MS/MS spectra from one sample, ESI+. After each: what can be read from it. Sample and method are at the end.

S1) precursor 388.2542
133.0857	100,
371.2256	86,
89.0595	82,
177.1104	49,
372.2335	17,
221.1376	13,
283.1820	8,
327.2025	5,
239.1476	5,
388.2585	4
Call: Tentatively Octaethylene glycol, OCCOCCOCCOCCOCCOCCOCCOCCO (C16H34O9, [M+NH4]+). Estimated probability 0.56. Retention 33 s.
Ranked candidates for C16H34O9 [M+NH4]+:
- Octaethylene glycol, OCCOCCOCCOCCOCCOCCOCCOCCO: 56%
- none of these: 44%
Peak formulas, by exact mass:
- 371.2256 = C16H35O9+ loss of NH3
- 239.1476 = C10H23O6+ loss of C6H15NO3
- 177.1104 = C8H17O4+
- 133.0857 = C6H13O3+
- 89.0595 = C4H9O2+

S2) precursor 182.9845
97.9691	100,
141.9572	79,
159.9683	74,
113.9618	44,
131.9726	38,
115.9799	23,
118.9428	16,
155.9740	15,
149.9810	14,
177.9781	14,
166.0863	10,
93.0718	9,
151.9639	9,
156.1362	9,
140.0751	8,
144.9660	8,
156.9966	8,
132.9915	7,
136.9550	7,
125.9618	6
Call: Likely inorganic or metal-containing ion. Estimated probability 0.80. Retention 34 s.

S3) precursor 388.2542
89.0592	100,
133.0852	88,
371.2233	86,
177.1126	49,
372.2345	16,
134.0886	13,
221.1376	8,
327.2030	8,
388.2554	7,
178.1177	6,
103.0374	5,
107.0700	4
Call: Ion formula probably C16H38NO9+. Another ion of the same compound would help confirm this. Estimated probability 0.83. Retention 34 s.
Peak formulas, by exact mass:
- 388.2554 = C16H38NO9+ precursor
- 133.0852 = C6H13O3+
- 107.0700 = C4H11O3+
- 89.0592 = C4H9O2+

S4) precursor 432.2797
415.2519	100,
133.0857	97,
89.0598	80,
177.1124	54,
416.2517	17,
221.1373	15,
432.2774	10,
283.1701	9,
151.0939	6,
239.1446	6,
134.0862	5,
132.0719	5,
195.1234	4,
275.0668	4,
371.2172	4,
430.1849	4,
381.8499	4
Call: Likely Nonaethylene glycol, OCCOCCOCCOCCOCCOCCOCCOCCOCCO or a close isomer (C18H38O10, [M+NH4]+). Estimated probability 0.89. Retention 37 s.
Ranked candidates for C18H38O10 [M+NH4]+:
- Nonaethylene glycol, OCCOCCOCCOCCOCCOCCOCCOCCOCCO: 42%
- none of these: 58%
Peak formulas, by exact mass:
- 432.2774 = C18H42NO10+ precursor
- 415.2519 = C18H39O10+ loss of NH3
- 221.1373 = C10H21O5+
- 133.0857 = C6H13O3+
- 89.0598 = C4H9O2+

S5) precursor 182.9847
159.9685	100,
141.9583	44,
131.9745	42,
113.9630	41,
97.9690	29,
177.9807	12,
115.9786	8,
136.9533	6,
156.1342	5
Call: Likely inorganic or metal-containing ion. Estimated probability 0.80. Retention 38 s.

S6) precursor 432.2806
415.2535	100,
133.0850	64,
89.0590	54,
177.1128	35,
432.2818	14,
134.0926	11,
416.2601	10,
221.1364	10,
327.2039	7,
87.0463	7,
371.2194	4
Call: [M+NH4]+ of C18H38O10, probably Nonaethylene glycol, OCCOCCOCCOCCOCCOCCOCCOCCOCCO. Estimated probability 0.74. Retention 38 s.
Ranked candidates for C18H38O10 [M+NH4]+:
- Nonaethylene glycol, OCCOCCOCCOCCOCCOCCOCCOCCOCCO: 74%
- none of these: 26%
Peak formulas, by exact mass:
- 432.2818 = C18H42NO10+ precursor
- 415.2535 = C18H39O10+ loss of NH3
- 221.1364 = C10H21O5+
- 133.0850 = C6H13O3+
- 89.0590 = C4H9O2+

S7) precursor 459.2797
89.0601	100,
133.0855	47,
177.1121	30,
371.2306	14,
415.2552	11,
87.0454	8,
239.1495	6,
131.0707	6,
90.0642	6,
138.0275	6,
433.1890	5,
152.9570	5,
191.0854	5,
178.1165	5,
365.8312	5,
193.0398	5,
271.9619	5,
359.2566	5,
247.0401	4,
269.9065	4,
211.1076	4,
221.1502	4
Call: [M+H]+ of C20H42O11, probably decaethylene glycol, OCCOCCOCCOCCOCCOCCOCCOCCOCCOCCO. Estimated probability 0.79. Retention 39 s.
Ranked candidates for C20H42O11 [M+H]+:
- decaethylene glycol, OCCOCCOCCOCCOCCOCCOCCOCCOCCOCCO: 79%
- none of these: 21%
Peak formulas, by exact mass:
- 191.0854 = C15H11+
- 177.1121 = C8H17O4+
- 133.0855 = C6H13O3+
- 89.0601 = C4H9O2+

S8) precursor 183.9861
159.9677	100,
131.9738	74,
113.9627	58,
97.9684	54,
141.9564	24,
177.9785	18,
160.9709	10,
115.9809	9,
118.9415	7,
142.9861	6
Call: Likely inorganic or metal-containing ion. Estimated probability 0.80. Retention 39 s.

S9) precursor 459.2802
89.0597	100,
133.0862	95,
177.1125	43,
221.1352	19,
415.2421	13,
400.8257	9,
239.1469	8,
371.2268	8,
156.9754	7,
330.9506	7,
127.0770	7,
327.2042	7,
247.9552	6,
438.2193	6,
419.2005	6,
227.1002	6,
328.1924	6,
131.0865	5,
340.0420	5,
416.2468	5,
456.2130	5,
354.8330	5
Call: [M+H]+ of C20H42O11, probably decaethylene glycol, OCCOCCOCCOCCOCCOCCOCCOCCOCCOCCO. Estimated probability 0.80. Retention 39 s.
Ranked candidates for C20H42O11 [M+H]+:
- decaethylene glycol, OCCOCCOCCOCCOCCOCCOCCOCCOCCOCCO: 80%
- none of these: 20%
Peak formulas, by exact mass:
- 371.2268 = C16H35O9+ loss of C4H8O2
- 239.1469 = C10H23O6+
- 133.0862 = C6H13O3+
- 89.0597 = C4H9O2+

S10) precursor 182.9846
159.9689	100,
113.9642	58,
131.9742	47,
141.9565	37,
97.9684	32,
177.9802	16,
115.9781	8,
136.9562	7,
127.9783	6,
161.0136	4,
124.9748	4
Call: Likely inorganic or metal-containing ion. Estimated probability 0.80. Retention 40 s.

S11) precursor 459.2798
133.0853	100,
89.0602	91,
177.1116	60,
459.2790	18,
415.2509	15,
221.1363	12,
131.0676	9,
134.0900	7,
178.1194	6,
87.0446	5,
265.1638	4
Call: Tentatively decaethylene glycol, OCCOCCOCCOCCOCCOCCOCCOCCOCCOCCO (C20H42O11, [M+H]+). Estimated probability 0.55. Retention 40 s.
Ranked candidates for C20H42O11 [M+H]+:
- decaethylene glycol, OCCOCCOCCOCCOCCOCCOCCOCCOCCOCCO: 55%
- none of these: 45%
Peak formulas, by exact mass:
- 459.2790 = C20H43O11+ precursor
- 415.2509 = C18H39O10+ loss of C2H4O
- 265.1638 = C12H25O6+ loss of C8H18O5
- 221.1363 = C10H21O5+
- 177.1116 = C8H17O4+
- 133.0853 = C6H13O3+
- 89.0602 = C4H9O2+

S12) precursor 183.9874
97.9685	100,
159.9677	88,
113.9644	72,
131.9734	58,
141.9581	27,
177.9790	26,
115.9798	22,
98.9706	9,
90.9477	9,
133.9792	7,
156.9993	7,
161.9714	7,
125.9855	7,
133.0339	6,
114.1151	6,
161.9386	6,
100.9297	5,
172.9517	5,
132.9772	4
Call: Likely inorganic or metal-containing ion. Estimated probability 0.80. Retention 40 s.

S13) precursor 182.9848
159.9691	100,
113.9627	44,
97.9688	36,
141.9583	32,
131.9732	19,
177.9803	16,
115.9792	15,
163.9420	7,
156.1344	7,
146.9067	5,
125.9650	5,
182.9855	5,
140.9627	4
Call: Likely inorganic or metal-containing ion. Estimated probability 0.80. Retention 40 s.

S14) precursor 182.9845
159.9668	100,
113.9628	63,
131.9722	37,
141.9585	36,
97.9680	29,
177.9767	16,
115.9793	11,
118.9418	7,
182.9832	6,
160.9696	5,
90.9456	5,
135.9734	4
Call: Likely inorganic or metal-containing ion. Estimated probability 0.80. Retention 41 s.

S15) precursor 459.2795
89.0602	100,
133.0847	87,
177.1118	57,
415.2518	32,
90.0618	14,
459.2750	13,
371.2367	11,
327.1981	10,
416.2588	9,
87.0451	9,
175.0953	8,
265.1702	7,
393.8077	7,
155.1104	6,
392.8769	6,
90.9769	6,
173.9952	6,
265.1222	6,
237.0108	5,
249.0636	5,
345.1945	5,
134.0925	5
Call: [M+H]+ of C20H42O11, probably decaethylene glycol, OCCOCCOCCOCCOCCOCCOCCOCCOCCOCCO. Class: Organooxygen compounds. Estimated probability 0.82. Retention 41 s.
Ranked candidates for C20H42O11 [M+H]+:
- decaethylene glycol, OCCOCCOCCOCCOCCOCCOCCOCCOCCOCCO: 82%
- none of these: 18%
Peak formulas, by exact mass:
- 459.2750 = C20H43O11+ precursor
- 415.2518 = C18H39O10+ loss of C2H4O
- 327.1981 = C14H31O8+ loss of C6H12O3
- 177.1118 = C8H17O4+
- 175.0953 = C8H15O4+
- 133.0847 = C6H13O3+
- 89.0602 = C4H9O2+

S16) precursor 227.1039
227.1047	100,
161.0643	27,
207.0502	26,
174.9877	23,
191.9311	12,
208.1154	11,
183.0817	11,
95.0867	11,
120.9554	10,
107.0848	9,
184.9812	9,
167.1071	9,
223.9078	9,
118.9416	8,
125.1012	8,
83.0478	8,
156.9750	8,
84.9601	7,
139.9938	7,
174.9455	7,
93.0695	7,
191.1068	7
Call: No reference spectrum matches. No confident formula. Small ions: 107.0848 C8H11+, 93.0695 C7H9+. Retention 42 s.

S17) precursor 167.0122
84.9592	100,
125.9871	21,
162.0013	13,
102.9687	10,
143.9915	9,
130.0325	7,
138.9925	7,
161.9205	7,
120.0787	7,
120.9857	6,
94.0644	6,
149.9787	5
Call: Likely inorganic or metal-containing ion. Estimated probability 0.80. Retention 54 s.

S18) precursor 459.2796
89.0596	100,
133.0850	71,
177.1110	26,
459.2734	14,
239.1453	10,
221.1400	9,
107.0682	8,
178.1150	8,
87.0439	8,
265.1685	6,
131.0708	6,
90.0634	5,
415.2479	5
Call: [M+H]+ of C20H42O11, probably decaethylene glycol, OCCOCCOCCOCCOCCOCCOCCOCCOCCOCCO. This scan alone may not settle the call. Estimated probability 0.73. Retention 54 s.
Ranked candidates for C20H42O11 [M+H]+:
- decaethylene glycol, OCCOCCOCCOCCOCCOCCOCCOCCOCCOCCO: 73%
- none of these: 27%
Peak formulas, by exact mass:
- 459.2734 = C20H43O11+ precursor
- 177.1110 = C8H17O4+
- 133.0850 = C6H13O3+
- 89.0596 = C4H9O2+
- 87.0439 = C4H7O2+

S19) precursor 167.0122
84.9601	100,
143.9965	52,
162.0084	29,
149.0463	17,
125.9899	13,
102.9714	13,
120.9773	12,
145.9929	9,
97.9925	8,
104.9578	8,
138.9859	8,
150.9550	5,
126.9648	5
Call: Likely inorganic or metal-containing ion. Estimated probability 0.80. Retention 56 s.

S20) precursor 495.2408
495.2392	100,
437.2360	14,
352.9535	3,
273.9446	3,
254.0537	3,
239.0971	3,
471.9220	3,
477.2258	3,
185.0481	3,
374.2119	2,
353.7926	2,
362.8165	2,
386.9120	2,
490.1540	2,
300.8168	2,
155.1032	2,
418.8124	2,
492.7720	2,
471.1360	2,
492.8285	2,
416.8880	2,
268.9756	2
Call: Ion formula probably C20H40NaO12+. This scan alone may not settle the call. Retention 57 s.

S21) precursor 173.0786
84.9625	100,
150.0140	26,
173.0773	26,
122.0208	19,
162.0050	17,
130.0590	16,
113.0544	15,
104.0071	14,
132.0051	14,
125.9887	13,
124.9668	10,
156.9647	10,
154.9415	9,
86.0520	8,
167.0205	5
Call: Ion formula probably C6H14NaO4+. This spectrum alone may not be enough to confirm it. Some main peaks are unassigned, so the spectrum may be mixed. Retention 57 s.

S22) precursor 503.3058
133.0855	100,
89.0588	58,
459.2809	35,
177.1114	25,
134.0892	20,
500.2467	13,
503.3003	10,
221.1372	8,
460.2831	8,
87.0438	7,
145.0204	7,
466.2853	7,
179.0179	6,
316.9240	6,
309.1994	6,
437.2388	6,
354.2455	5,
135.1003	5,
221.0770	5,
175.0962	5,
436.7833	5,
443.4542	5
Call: [M+H]+ of C22H46O12, probably undecaethylene glycol, OCCOCCOCCOCCOCCOCCOCCOCCOCCOCCOCCO. Class: Organooxygen compounds. This scan alone may not settle the call. Estimated probability 0.78. Retention 58 s.
Ranked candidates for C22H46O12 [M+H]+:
- undecaethylene glycol, OCCOCCOCCOCCOCCOCCOCCOCCOCCOCCOCCO: 78%
- none of these: 22%
Peak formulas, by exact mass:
- 503.3003 = C22H47O12+ precursor
- 221.1372 = C10H21O5+
- 179.0179 = C5H7O7+
- 177.1114 = C8H17O4+
- 175.0962 = C8H15O4+
- 135.1003 = C6H15O3+
- 133.0855 = C6H13O3+
- 89.0588 = C4H9O2+
- 87.0438 = C4H7O2+

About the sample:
Organism: Homo sapiens
Acquired on: maXis
Preparation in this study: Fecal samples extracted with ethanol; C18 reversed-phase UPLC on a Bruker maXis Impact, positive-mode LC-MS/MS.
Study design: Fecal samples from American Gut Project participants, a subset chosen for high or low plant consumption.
This injection: extract: ethanol; material: feces; method: C18 RP-UPLC, Bruker maXis Impact, positive mode
Dataset: AGP high/low plant consumption subset
